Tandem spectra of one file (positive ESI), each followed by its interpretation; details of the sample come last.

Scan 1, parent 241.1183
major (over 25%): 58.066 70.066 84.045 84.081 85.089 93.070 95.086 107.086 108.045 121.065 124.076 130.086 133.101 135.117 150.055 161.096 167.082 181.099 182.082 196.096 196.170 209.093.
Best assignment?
Tentative composition C11H17N2O4+. It comes off at 134 s.
Peak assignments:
- m/z 58.066 C3H8N+
- m/z 70.066 C4H8N+
- m/z 84.045 C4H6NO+
- m/z 84.081 C5H10N+
- m/z 93.070 C7H9+
- m/z 95.086 C7H11+
- m/z 107.086 C8H11+
- m/z 108.045 C6H6NO+
- m/z 121.065 C8H9O+
- m/z 124.076 C7H10NO+
- m/z 130.086 C6H12NO2+
- m/z 133.101 C10H13+
- m/z 135.117 C10H15+
- m/z 150.055 C8H8NO2+ loss of C3H9NO2
- m/z 167.082 C8H11N2O2+ loss of C3H6O2
- m/z 182.082 C9H12NO3+ loss of C2H5NO
- m/z 196.096 C10H14NO3+ loss of CH3NO
- m/z 209.093 C10H13N2O3+ loss of CH4O

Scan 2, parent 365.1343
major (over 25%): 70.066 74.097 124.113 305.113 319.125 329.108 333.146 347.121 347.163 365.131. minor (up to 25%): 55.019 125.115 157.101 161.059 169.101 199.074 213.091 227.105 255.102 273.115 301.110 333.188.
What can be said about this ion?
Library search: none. Formula: undetermined. Precursor loses C2H4O2 to 305.113. Fragments with one fitting formula: 169.101 C13H13+, 124.113 C8H14N+, 70.066 C4H8N+. Commonly read as 70.066 (proline immonium), though other structures fit. It comes off at 133 s.

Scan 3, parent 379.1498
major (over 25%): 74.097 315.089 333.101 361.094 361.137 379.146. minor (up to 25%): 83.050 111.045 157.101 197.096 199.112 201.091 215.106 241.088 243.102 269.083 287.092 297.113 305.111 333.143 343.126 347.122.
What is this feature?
Tentative composition C18H23N2O7+. A better scan would help confirm this. It comes off at 132 s.
Peak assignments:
- m/z 74.097 C4H12N+
- m/z 83.050 C5H7O+
- m/z 111.045 C6H7O2+
- m/z 157.101 C12H13+
- m/z 197.096 C14H13O+
- m/z 199.112 C14H15O+
- m/z 201.091 C13H13O2+
- m/z 243.102 C15H15O3+
- m/z 287.092 C16H15O5+ loss of C2H8N2O2

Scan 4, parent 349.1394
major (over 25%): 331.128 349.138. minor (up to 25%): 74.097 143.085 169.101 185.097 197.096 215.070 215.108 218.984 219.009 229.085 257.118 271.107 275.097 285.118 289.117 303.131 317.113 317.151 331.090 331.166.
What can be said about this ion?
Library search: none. Formula: undetermined. Fragments with one fitting formula: 169.101 C13H13+. It comes off at 134 s.

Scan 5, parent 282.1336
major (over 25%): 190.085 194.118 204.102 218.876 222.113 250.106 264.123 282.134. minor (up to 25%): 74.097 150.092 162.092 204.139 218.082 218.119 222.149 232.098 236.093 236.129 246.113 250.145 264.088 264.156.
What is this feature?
Likely formula C14H19NO5 ([M+H]+, ion C14H20NO5+). It comes off at 134 s.
Peak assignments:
- m/z 74.097 C4H12N+
- m/z 150.092 C9H12NO+
- m/z 162.092 C10H12NO+
- m/z 194.118 C11H16NO2+ loss of C3H4O3
- m/z 204.102 C12H14NO2+ loss of C2H6O3
- m/z 204.139 C13H18NO+ loss of CH2O4
- m/z 218.082 C12H12NO3+ loss of C2H8O2
- m/z 218.119 C13H16NO2+ loss of CH2O2 + H2O
- m/z 222.113 C12H16NO3+ loss of C2H4O2
- m/z 232.098 C13H14NO3+ loss of CH6O2
- m/z 236.093 C12H14NO4+ loss of C2H6O
- m/z 236.129 C13H18NO3+ loss of CH2O2
- m/z 246.113 C14H16NO3+ loss of 2 H2O
- m/z 264.123 C14H18NO4+ loss of H2O
- m/z 282.134 C14H20NO5+ precursor

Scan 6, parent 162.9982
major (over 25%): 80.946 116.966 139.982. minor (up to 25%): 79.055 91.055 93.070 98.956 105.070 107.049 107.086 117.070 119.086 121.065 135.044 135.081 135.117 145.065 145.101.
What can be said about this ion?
Reads as inorganic or metal-containing ion. A better scan would help confirm this. It comes off at 133 s.

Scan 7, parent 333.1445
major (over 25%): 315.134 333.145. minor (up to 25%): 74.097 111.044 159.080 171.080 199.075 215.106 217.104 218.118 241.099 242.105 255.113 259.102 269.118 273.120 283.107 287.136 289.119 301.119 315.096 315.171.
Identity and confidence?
Tentative composition C17H21N2O5+. This ion alone may not settle the call. It comes off at 133 s.

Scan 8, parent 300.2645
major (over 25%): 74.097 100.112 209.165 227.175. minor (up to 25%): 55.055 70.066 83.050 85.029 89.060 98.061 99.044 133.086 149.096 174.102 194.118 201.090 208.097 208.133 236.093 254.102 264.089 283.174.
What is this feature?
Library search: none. Formula candidates: C16H34N3O2+, score 0.54. Top candidate: [M+H]+ of C16H33N3O2. If C16H34N3O2+: assigned ions: 227.175 C12H23N2O2+, 100.112 C6H14N+, 99.044 C5H7O2+, 74.097 C4H12N+. It comes off at 133 s.

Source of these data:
Source given for the study: environmental samples
Instrument: Q Exactive HF
Preparation in this study: Seawater extracted on PPL solid phase cartridges; algal tissue extracts; LC-MS/MS on Q Exactive HF.
Sample: setting: kelp forest site 1; water position: Benthos; extract: PPL solid phase extraction; material: seawater dissolved organic matter
Project: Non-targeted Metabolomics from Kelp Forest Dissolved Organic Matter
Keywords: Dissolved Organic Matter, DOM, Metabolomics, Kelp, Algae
